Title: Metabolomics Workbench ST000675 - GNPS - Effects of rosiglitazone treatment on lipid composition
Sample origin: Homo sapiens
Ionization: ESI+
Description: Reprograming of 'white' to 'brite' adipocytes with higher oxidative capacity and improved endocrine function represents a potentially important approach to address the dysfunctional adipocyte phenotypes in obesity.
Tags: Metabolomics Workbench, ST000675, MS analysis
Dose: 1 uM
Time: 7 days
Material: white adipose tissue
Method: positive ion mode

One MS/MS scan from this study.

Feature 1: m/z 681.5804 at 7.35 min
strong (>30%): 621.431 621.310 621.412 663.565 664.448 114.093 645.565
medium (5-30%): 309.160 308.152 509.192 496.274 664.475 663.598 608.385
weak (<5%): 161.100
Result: Losses from the precursor: 2 H2O to 645.565. Small ions: 114.093 C6H12NO+.
